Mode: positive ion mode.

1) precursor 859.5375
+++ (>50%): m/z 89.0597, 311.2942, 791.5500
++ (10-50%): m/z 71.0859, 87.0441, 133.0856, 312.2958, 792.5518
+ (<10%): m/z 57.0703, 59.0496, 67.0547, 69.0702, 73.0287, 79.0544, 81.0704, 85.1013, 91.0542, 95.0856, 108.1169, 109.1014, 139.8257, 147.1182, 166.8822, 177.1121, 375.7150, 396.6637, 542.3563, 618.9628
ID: Low-mass fragments fit 95.0856 C7H11+, 89.0597 C4H9O2+, 87.0441 C4H7O2+, 81.0704 C6H9+, 73.0287 C3H5O2+, 71.0859 C5H11+, 67.0547 C5H7+, 59.0496 C3H7O+. Observed at 512 s.

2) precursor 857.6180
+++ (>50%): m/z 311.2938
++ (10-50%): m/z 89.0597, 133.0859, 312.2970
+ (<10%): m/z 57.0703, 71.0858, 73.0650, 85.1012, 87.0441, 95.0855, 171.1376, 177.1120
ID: Peaks explained: 311.2938 C20H39O2+, 89.0597 C4H9O2+. Best ion formula, uncertain: C44H89O15+. (p = 0.73). Observed at 509 s.

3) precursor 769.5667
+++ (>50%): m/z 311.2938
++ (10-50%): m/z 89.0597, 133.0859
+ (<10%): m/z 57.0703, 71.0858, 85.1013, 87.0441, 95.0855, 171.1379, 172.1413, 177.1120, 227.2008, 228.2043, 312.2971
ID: Fragment formulas: 311.2938 C20H39O2+, 89.0597 C4H9O2+. [M+H]+ of C40H80O13; a weak lead is CCCCCCCCCCCCCCCCCC(=O)OCCOCCOCCOCCOCCOCCOCCOCCOCCOCCOCCO or something close to it. (p = 0.67). Observed at 511 s.
Candidates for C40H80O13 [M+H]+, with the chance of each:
67% CCCCCCCCCCCCCCCCCC(=O)OCCOCCOCCOCCOCCOCCOCCOCCOCCOCCOCCO
33% something else

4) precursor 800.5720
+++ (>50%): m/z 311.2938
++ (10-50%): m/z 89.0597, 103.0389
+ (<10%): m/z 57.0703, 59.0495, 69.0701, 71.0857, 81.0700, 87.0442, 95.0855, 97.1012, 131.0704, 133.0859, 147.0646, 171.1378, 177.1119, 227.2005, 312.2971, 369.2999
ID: Fragment formulas: 369.2999 C22H41O4+, 311.2938 C20H39O2+, 103.0389 C4H7O3+, 89.0597 C4H9O2+. [M+NH4]+ of C40H78O14; probably CCCCCCCCCCCCCCCCCC(=O)OCCOCCOCCOCCOCCOCCOCCOCCOCCOCCOCC(=O)O or a near isomer. Likely class: Carboxylic acids and derivatives. (p = 0.74). Observed at 510 s.
Candidates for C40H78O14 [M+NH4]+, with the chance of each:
74% CCCCCCCCCCCCCCCCCC(=O)OCCOCCOCCOCCOCCOCCOCCOCCOCCOCCOCC(=O)O
26% something else

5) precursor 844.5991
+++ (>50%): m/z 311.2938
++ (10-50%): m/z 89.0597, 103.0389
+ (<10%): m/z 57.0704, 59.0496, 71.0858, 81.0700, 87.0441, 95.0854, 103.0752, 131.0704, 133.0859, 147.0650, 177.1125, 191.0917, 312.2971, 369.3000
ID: Fragments: 311.2938 C20H39O2+, 89.0597 C4H9O2+. [M+NH4]+ of C42H82O15; a weak lead is CCCCCCCCCCCCCCCCCC(=O)OCCOCCOCCOCCOCCOCCOCCOCCOCCOCCOCCOCC(=O)O or something close to it. Likely class: Carboxylic acids and derivatives. (p = 0.69). Observed at 508 s.
Candidates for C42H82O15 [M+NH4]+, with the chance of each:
69% CCCCCCCCCCCCCCCCCC(=O)OCCOCCOCCOCCOCCOCCOCCOCCOCCOCCOCCOCC(=O)O
31% something else

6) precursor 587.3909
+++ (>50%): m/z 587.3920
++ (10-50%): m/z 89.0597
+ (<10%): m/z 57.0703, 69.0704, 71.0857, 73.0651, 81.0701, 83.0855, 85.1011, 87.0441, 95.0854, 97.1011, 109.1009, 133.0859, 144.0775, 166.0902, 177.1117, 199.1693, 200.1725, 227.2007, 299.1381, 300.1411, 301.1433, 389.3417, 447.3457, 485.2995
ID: Formula candidates: C30H55N2O9+ 0.11. Low-mass fragments fit 97.1011 C7H13+, 95.0854 C7H11+, 89.0597 C4H9O2+, 85.1011 C6H13+, 83.0855 C6H11+, 81.0701 C6H9+, 71.0857 C5H11+, 57.0703 C4H9+. Observed at 519 s.

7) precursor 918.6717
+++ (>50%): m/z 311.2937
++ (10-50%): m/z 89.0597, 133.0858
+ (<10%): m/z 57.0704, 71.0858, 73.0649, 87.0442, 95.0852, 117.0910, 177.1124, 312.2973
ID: Fragments: 311.2937 C20H39O2+, 89.0597 C4H9O2+. [M+NH4]+ of C46H92O16; probably CCCCCCCCCCCCCCCCCC(=O)OCCOCCOCCOCCOCCOCCOCCOCCOCCOCCOCCOCCOCCOCCO or a near isomer. (p = 0.70). Observed at 508 s.
Candidates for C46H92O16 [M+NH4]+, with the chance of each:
70% CCCCCCCCCCCCCCCCCC(=O)OCCOCCOCCOCCOCCOCCOCCOCCOCCOCCOCCOCCOCCOCCO
30% something else

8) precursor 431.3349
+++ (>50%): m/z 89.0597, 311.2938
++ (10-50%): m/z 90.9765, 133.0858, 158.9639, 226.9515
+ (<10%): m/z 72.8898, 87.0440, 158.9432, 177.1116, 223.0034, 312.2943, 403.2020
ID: Peaks explained: 311.2938 C20H39O2+, 87.0440 C4H7O2+. Ion C24H47O6+, likely [M+H]+ of C24H46O6; structure open. (p = 0.75). Observed at 514 s.
Candidates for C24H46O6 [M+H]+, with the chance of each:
10% Sorbitan stearate, CCCCCCCCCCCCCCCCCC(=O)OCC(O)C1OCC(O)C1O
9% 2-[2-(2-octadecanoyloxyethoxy)ethoxy]acetic acid, CCCCCCCCCCCCCCCCCC(=O)OCCOCCOCC(=O)O
81% something else

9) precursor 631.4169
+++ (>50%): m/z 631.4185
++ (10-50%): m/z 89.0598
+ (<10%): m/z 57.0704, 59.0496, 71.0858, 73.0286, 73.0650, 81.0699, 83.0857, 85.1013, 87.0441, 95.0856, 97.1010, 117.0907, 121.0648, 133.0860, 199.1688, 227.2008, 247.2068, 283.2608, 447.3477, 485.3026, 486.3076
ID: Low-mass fragments fit 89.0598 C4H9O2+, 87.0441 C4H7O2+, 85.1013 C6H13+, 83.0857 C6H11+, 73.0650 C4H9O+, 71.0858 C5H11+, 59.0496 C3H7O+, 57.0704 C4H9+. Observed at 518 s.

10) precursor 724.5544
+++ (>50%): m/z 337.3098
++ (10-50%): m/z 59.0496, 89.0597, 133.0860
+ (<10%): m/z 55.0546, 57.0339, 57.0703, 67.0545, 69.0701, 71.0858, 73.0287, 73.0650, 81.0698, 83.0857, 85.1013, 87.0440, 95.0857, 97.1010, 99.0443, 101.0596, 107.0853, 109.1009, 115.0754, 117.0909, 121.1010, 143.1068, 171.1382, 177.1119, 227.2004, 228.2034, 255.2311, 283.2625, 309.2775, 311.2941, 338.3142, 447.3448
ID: Low-mass fragments fit 117.0909 C6H13O2+, 115.0754 C6H11O2+, 101.0596 C5H9O2+, 89.0597 C4H9O2+, 83.0857 C6H11+, 69.0701 C5H9+, 59.0496 C3H7O+. Observed at 519 s.

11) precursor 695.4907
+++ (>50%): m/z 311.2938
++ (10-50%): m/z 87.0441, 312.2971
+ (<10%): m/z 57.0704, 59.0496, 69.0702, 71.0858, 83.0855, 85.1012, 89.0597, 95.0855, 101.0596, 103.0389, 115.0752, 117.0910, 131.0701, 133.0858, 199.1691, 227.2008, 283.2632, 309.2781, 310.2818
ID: Main product ions: 311.2938 C20H39O2+, 309.2781 C20H37O2+, 101.0596 C5H9O2+, 89.0597 C4H9O2+, 87.0441 C4H7O2+, 59.0496 C3H7O+. [M+H]+ of C36H70O12; probably CCCCCCCCCCCCCCCCCC(=O)OCCOCCOCCOCCOCCOCCOCCOCCOCC(=O)O or a near isomer. Likely class: Carboxylic acids and derivatives. (p = 0.70). Observed at 511 s.
Candidates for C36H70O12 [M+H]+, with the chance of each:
70% CCCCCCCCCCCCCCCCCC(=O)OCCOCCOCCOCCOCCOCCOCCOCCOCC(=O)O
30% something else

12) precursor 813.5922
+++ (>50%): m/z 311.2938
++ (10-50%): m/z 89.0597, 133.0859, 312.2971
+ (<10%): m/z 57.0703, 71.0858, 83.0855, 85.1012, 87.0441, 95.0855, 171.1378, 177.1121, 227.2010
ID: Main product ions: 311.2938 C20H39O2+, 89.0597 C4H9O2+. [M+H]+ of C42H84O14; a weak lead is CCCCCCCCCCCCCCCCCC(=O)OCCOCCOCCOCCOCCOCCOCCOCCOCCOCCOCCOCCO or something close to it. Likely class: Fatty Acyls. (p = 0.68). Observed at 511 s.
Candidates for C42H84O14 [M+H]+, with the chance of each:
68% CCCCCCCCCCCCCCCCCC(=O)OCCOCCOCCOCCOCCOCCOCCOCCOCCOCCOCCOCCO
32% something else

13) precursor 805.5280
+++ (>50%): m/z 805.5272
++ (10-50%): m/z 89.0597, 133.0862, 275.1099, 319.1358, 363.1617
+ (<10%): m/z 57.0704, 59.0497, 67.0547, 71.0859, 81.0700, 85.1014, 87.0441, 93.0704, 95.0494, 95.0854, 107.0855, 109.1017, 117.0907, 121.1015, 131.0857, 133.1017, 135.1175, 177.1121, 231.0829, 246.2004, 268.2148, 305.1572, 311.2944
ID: Ion C40H78NaO14+, likely [M+Na]+ of C40H78O14; structure open. This scan alone may not settle the call. (p = 0.86). Observed at 509 s.
Candidates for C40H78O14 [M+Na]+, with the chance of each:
39% CCCCCCCCCCCCCCCCCC(=O)OCCOCCOCCOCCOCCOCCOCCOCCOCCOCCOCC(=O)O
61% something else

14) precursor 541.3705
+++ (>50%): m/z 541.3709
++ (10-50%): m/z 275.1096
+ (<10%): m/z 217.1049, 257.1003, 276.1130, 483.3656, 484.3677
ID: Main product ions: 483.3656 C26H52NaO6+, 275.1096 C10H20NaO7+, 217.1049 C8H18NaO5+. [M+Na]+ of C28H54O8; probably CCCCCCCCCCCCCCCCCC(=O)OCCOCCOCCOCCOCC(=O)O or a near isomer. Likely class: Carboxylic acids and derivatives. (p = 0.79). Observed at 512 s.
Candidates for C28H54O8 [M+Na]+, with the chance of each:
79% CCCCCCCCCCCCCCCCCC(=O)OCCOCCOCCOCCOCC(=O)O
21% something else

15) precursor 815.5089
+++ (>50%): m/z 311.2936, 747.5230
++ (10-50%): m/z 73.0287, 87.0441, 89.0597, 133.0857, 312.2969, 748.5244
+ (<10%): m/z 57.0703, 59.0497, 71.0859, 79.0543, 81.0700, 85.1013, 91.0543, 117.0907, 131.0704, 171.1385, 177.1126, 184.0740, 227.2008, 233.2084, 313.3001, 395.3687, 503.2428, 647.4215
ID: Low-mass fragments fit 89.0597 C4H9O2+, 87.0441 C4H7O2+, 73.0287 C3H5O2+, 57.0703 C4H9+. Observed at 513 s.

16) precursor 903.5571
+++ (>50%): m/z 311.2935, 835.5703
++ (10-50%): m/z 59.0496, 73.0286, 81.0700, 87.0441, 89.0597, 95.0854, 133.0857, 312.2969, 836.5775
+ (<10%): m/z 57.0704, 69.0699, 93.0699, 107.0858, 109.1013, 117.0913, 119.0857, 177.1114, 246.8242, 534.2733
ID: Low-mass fragments fit 109.1013 C8H13+, 95.0854 C7H11+, 89.0597 C4H9O2+, 87.0441 C4H7O2+, 81.0700 C6H9+, 73.0286 C3H5O2+, 59.0496 C3H7O+, 57.0704 C4H9+. Observed at 510 s.

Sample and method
Organism: Homo sapiens
Mass spectrometer: Q Exactive
Study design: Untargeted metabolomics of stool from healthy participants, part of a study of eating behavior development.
Sample metadata: clinical group: healthy; extract: ethanol-water (9:1); material: stool; method: C18 RP-UHPLC, Q Exactive, positive mode
Project: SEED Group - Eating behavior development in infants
Keywords: Metabolomics
